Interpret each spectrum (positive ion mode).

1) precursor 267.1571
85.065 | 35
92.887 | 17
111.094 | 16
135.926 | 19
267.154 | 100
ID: Ion formula probably C13H24NaO4+. A better scan would help confirm this. Retention 2.7 min.

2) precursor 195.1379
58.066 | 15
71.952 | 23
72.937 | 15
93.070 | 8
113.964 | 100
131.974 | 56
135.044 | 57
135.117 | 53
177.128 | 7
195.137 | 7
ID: C12H19O2+; most likely C12H18O2 as [M+H]+. No structure assigned. Much of the strong signal is not assigned to this ion. Retention 2.7 min.

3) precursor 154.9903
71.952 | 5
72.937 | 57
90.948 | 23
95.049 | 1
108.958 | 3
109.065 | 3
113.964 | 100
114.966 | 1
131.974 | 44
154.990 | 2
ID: Reads as inorganic or metal-containing ion. Retention 2.7 min.

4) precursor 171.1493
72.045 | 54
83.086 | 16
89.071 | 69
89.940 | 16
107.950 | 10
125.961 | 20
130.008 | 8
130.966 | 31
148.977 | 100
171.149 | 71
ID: Ion formula probably C9H19N2O+. Retention 2.7 min.

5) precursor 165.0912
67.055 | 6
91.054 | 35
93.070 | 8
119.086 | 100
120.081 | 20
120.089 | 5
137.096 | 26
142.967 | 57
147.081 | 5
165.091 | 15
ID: Losses from the precursor: CO to 137.096, CH2O2 to 119.086. Small ions: 137.096 C9H13O+, 120.081 C8H10N+, 119.086 C9H11+, 93.070 C7H9+, 91.054 C7H7+, 67.055 C5H7+. Retention 2.7 min.

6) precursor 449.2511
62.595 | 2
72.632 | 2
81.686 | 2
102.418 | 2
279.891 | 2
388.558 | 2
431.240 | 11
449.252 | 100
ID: Ion formula C23H38NaO7+; adduct and structure open. A better scan would help confirm this. Retention 2.7 min.

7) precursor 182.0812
72.938 | 4
113.963 | 5
116.972 | 4
118.967 | 6
121.101 | 7
136.076 | 84 = C8H10NO+ (loss of CH2O2)
137.081 | 4
140.069 | 4
140.951 | 16
164.071 | 100 = C9H10NO2+ (loss of H2O)
ID: C9H12NO3+; most likely C9H11NO3 as [M+H]+. No structure assigned. Retention 2.8 min.
Candidates for C9H11NO3 [M+H]+, with the chance of each: 13% Tyrosine, NC(Cc1ccc(O)cc1)C(=O)O | 87% none of these

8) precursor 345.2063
61.037 | 6
85.065 | 31 = C5H9O+
145.102 | 10
209.133 | 10 = C16H17+
267.176 | 24
281.191 | 7
309.186 | 11 = C21H25O2+ (loss of 2 H2O)
324.861 | 7
327.195 | 27 = C21H27O3+ (loss of H2O)
345.206 | 100 = precursor
ID: Ion formula C21H29O4+; adduct and structure open. Retention 2.9 min.
Candidates, with the chance of each: 30% Hydrocortisone, CC12CCC(=O)C=C1CCC1C2C(O)CC2(C)C1CCC2(O)C(=O)CO as [M+H-H2O]+ | 10% Anecortave, CC12CCC(=O)C=C1CCC1C2=CCC2(C)C1CCC2(O)C(=O)CO as [M+H]+ | 6% CC12CC(O)C3C4CCC(=O)C=C4CCC3C1CCC21CCC(=O)O1 as [M+H]+ | 4% CC12CCC34CC35CCC(=O)C=C5C(O)CC4C1CCC2C(=O)CO as [M+H]+ | 4% CC12CCC(O)=CC1=CCC1C2C(=O)CC2(C)C(C(=O)CO)CCC12 as [M+H]+ | 46% none of these

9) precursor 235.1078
147.092 | 15 = C9H11N2+ (loss of C3H4O3)
150.188 | 3
161.107 | 5 = C10H13N2+ (loss of C2H2O3)
183.975 | 4
189.103 | 14 = C11H13N2O+ (loss of CH2O2)
191.081 | 64 = C10H11N2O2+ (loss of C2H4O)
192.084 | 4
217.097 | 88 = C12H13N2O2+ (loss of H2O)
218.099 | 4
235.108 | 100 = precursor
ID: [M+H]+ of C12H14N2O3; best candidate, uncertain: 4-(2-hydroxyethyl)-6,7-dimethyl-1H-quinoxaline-2,3-dione, Cc1cc2[nH]c(=O)c(=O)n(CCO)c2cc1C. Retention 2.9 min.
Candidates for C12H14N2O3 [M+H]+, with the chance of each: 56% 4-(2-hydroxyethyl)-6,7-dimethyl-1H-quinoxaline-2,3-dione, Cc1cc2[nH]c(=O)c(=O)n(CCO)c2cc1C | 44% none of these

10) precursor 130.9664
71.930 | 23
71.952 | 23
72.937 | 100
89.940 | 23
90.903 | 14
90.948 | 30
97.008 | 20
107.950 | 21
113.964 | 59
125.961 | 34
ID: Reads as inorganic or metal-containing ion. Retention 2.9 min.

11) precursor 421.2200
52.921 | 5
68.968 | 6
131.947 | 6
403.209 | 35 = C21H32NaO6+ (loss of H2O)
421.222 | 100 = precursor
ID: Ion formula probably C21H34NaO7+. Retention 2.9 min.

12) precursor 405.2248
387.214 | 12 = C21H32NaO5+ (loss of H2O)
388.218 | 2
405.225 | 100 = precursor
ID: C21H34NaO6+; most likely C21H34O6 as [M+Na]+. No structure assigned. Retention 2.9 min.
Candidates for C21H34O6 [M+Na]+, with the chance of each: 16% Sarcostin, CC(O)C1(O)CCC2(O)C3(O)CC=C4CC(O)CCC4(C)C3CC(O)C12C | 3% CC(O)C1(O)CCC2(O)C3CC=C4CC(O)CCC4(C)C3C(O)C2(O)C1C | 81% none of these

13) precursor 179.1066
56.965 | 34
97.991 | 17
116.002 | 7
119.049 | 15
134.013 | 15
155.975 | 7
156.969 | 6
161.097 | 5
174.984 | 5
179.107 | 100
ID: Ion formula C11H15O2+; adduct and structure open. A better scan would help confirm this. Retention 2.9 min.

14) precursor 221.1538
93.070 | 17 = C7H9+
105.070 | 23 = C8H9+
119.086 | 22 = C9H11+
121.101 | 24 = C9H13+
133.102 | 18 = C10H13+ (loss of C4H8O2)
159.117 | 15 = C12H15+ (loss of C2H6O2)
161.132 | 100 = C12H17+ (loss of C2H4O2)
175.149 | 15 = C13H19+ (loss of CH2O2)
203.144 | 20 = C14H19O+ (loss of H2O)
221.154 | 32 = precursor
ID: C14H21O2+; most likely C14H20O2 as [M+H]+. No structure assigned. Retention 2.9 min.

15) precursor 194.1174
58.066 | 19 = C3H8N+
71.952 | 9
111.968 | 2
112.978 | 3
129.978 | 2
130.989 | 2
135.044 | 65 = C8H7O2+ (loss of C3H9N)
138.127 | 2
166.123 | 3 = C10H16NO+ (loss of CO)
194.117 | 100 = precursor
ID: [M]+ of C11H16NO2; best candidate, uncertain: (4-carboxyphenyl)methyl-trimethylazanium, C[N+](C)(C)Cc1ccc(C(=O)O)cc1. Retention 3.0 min.
Candidates for C11H16NO2 [M]+, with the chance of each: 56% (4-carboxyphenyl)methyl-trimethylazanium, C[N+](C)(C)Cc1ccc(C(=O)O)cc1 | 6% (3-carboxyphenyl)methyl-trimethylazanium, C[N+](C)(C)Cc1cccc(C(=O)O)c1 | 38% none of these

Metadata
Organism: Rattus
MS platform: Q Exactive
Preparation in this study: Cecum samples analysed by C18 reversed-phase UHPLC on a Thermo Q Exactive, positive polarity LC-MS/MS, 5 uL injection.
Material: cecum
Method: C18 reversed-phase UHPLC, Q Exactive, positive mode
Data set: SEED - Rat Cecum
